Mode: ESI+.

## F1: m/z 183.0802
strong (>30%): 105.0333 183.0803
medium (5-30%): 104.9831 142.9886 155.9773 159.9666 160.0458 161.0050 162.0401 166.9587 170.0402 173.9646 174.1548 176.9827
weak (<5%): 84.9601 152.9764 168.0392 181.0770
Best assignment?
Mass differences fit C6H6 to 105.0333. [M+H]+ of C13H10O; best candidate, uncertain: Benzophenone, O=C(c1ccccc1)c1ccccc1. Likely class: Benzene and substituted derivatives. (p = 0.57). Retention time: 5.6 min.
Candidates for C13H10O [M+H]+, with the chance of each: Benzophenone, O=C(c1ccccc1)c1ccccc1 57%; none of these 43%

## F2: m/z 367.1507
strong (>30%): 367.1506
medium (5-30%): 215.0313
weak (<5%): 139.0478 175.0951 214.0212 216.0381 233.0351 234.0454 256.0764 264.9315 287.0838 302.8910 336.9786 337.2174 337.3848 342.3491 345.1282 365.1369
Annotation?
Ion C20H24NaO5+, likely [M+Na]+ of C20H24O5; structure open. (p = 0.80). Retention time: 5.7 min.

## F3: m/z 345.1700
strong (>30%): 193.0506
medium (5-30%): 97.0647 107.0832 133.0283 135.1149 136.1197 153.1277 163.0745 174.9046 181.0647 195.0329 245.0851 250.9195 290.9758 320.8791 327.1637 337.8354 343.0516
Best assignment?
Ion C20H25O5+, likely [M+H]+ of C20H24O5; structure open. Likely class: Coumarins and derivatives. (p = 0.85). Retention time: 5.7 min.

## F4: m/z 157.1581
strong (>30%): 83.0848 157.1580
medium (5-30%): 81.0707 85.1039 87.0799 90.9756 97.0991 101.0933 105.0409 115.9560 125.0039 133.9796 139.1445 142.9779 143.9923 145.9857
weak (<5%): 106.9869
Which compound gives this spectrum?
[M+H]+ of C10H20O; best candidate, uncertain: Menthol(-), CC1CCC(C(C)C)C(O)C1. A better scan would help confirm this. (p = 0.64). Retention time: 5.7 min.
Candidates for C10H20O [M+H]+, with the chance of each: Menthol(-), CC1CCC(C(C)C)C(O)C1 64%; Decanal, CCCCCCCCCC=O 6%; 2-Decanone, CCCCCCCCC(C)=O 4%; none of these 26%

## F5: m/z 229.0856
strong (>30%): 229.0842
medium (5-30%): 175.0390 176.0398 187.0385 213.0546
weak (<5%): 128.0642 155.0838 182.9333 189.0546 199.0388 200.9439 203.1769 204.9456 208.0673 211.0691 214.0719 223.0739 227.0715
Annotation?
Mass differences fit C3H6 to 187.0385, C2H2O3 to 155.0838. Ion formula C14H13O3+; adduct and structure open. Retention time: 5.8 min.

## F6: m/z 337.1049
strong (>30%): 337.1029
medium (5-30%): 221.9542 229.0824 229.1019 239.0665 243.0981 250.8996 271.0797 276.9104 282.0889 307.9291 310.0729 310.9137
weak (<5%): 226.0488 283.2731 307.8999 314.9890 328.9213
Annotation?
Tentative composition C18H18NaO5+. Another ion of the same compound would help confirm this. Retention time: 5.9 min.

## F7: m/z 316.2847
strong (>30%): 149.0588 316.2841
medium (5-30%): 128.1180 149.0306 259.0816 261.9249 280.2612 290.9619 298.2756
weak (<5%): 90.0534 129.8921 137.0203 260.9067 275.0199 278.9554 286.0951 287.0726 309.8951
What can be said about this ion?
Mass differences fit H2O to 298.2756. Tentative composition C18H38NO3+. Retention time: 6.0 min.

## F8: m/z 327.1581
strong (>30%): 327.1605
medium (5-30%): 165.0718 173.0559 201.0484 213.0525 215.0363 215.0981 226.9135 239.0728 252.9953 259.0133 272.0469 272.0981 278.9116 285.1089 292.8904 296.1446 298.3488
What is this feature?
Mass differences fit C3H6 to 285.1089. Tentative composition C20H23O4+. A better scan would help confirm this. Much of the strong signal is not assigned to this ion. Retention time: 6.0 min.

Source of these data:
Species: Citrus sinensis
Instrument: maXis 4G
Preparation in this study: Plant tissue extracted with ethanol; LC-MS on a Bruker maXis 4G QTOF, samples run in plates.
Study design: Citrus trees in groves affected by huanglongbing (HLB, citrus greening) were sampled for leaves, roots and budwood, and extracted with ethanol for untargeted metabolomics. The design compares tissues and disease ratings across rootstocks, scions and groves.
Genotype: rootstock: 897 (Cleo x Flying Dragon Trifoliate)
Health: Sick
Material: Budwood
Hlb disease rating: 4
Strain: Ruby Red
Dataset: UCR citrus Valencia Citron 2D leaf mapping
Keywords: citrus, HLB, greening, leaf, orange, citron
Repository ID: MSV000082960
